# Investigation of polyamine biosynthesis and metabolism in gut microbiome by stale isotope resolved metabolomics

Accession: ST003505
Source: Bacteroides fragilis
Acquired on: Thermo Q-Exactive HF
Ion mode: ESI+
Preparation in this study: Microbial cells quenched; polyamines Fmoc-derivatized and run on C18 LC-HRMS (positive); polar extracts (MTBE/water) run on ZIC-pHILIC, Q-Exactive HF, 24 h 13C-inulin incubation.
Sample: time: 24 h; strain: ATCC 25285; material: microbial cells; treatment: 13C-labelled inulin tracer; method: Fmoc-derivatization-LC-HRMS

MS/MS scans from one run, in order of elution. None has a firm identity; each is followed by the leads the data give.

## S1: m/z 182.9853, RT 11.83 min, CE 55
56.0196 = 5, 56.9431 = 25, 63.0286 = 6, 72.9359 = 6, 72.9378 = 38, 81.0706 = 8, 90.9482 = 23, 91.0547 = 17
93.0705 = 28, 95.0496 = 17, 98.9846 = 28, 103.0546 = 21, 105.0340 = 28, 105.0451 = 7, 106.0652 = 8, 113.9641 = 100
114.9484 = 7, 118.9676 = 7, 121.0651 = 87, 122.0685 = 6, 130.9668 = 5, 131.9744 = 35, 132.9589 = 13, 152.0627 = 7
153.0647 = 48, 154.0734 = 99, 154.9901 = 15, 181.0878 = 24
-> Precursor loses CO to 154.9901. Formula: undetermined. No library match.

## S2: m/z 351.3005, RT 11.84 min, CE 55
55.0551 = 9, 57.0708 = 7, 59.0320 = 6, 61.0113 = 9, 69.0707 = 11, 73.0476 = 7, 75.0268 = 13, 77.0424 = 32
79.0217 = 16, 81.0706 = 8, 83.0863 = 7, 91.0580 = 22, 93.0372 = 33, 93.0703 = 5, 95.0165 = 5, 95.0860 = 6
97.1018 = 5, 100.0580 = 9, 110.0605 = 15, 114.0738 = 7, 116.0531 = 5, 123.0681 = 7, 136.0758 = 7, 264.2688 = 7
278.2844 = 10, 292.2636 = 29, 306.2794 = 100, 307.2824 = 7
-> Tentative composition C21H39N2O2+.

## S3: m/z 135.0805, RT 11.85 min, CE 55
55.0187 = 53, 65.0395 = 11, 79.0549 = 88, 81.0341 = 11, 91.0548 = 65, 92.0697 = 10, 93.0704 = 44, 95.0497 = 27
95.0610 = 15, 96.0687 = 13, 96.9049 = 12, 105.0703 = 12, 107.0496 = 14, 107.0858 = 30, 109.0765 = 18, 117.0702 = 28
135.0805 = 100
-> Precursor loses H2O to 117.0702, CO to 107.0858, C2H4 to 107.0496, C2H2O to 93.0704. By mass alone: 117.0702 C9H9+, 107.0858 C8H11+, 107.0496 C7H7O+, 105.0703 C8H9+, 95.0610 C5H7N2+, 95.0497 C6H7O+, 93.0704 C7H9+, 91.0548 C7H7+, 81.0341 C5H5O+, 79.0549 C6H7+. Formula: undetermined. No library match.
